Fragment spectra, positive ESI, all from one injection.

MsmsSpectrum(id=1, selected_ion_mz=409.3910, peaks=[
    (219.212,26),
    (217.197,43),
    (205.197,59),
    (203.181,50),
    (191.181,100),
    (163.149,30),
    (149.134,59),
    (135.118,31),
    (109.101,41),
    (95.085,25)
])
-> The ion at 205.197 would be the monomer if this is a proton-bound dimer. Small ions: 163.149 C12H19+, 149.134 C11H17+, 135.118 C10H15+. No confident formula. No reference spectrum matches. Eluted at 1099 s.

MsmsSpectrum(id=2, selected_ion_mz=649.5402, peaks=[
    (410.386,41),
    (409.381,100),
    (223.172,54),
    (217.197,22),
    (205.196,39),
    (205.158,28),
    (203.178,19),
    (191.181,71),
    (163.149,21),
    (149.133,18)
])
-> Small ions: 163.149 C12H19+, 149.133 C11H17+. No confident formula. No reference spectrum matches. Eluted at 1100 s.

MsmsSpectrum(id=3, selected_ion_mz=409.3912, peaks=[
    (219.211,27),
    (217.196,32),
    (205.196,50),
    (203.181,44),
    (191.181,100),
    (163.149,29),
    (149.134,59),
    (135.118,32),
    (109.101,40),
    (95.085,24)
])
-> Small ions: 163.149 C12H19+, 149.134 C11H17+, 135.118 C10H15+. No confident formula. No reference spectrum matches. Eluted at 1100 s.

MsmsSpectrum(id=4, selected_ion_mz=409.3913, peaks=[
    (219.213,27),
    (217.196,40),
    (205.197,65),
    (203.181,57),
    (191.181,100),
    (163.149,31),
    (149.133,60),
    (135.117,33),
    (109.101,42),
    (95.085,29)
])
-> The ion at 205.197 would be the monomer if this is a proton-bound dimer. Small ions: 163.149 C12H19+, 149.133 C11H17+, 135.117 C10H15+. No confident formula. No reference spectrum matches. Eluted at 1101 s.

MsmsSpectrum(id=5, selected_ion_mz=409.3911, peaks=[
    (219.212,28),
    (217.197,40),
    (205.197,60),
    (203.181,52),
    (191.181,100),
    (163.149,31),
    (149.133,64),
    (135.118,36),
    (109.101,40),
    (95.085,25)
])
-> The ion at 205.197 would be the monomer if this is a proton-bound dimer. Small ions: 163.149 C12H19+, 149.133 C11H17+, 135.118 C10H15+. No confident formula. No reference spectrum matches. Eluted at 1101 s.

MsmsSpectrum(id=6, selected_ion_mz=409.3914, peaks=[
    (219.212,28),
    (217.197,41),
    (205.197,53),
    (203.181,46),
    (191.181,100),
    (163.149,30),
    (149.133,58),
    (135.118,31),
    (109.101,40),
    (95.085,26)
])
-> The ion at 205.197 would be the monomer if this is a proton-bound dimer. Small ions: 163.149 C12H19+, 149.133 C11H17+, 135.118 C10H15+. No confident formula. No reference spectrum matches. Eluted at 1102 s.

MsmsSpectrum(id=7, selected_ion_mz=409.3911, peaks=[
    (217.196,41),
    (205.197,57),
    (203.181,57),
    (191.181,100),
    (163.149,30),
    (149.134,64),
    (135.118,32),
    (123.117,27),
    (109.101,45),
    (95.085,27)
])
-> The ion at 205.197 would be the monomer if this is a proton-bound dimer. Small ions: 163.149 C12H19+, 149.134 C11H17+, 135.118 C10H15+, 123.117 C9H15+. No confident formula. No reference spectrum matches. Eluted at 1103 s.

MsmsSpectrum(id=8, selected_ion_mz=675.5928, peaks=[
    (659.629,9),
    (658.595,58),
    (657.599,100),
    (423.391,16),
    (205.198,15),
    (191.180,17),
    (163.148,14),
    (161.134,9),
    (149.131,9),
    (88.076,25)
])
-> Ion formula probably C43H79O5+. A better scan would help confirm this. Some main peaks are unassigned, so the spectrum may be mixed. Eluted at 1104 s.

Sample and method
Sample origin: Euphorbia amygdaloides
MS platform: Maxis II q-TOF
Study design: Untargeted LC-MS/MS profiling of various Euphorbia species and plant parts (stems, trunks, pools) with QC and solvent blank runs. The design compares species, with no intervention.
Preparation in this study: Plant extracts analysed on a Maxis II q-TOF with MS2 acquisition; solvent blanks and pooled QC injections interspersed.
Material: stem
Study: Various plant parts
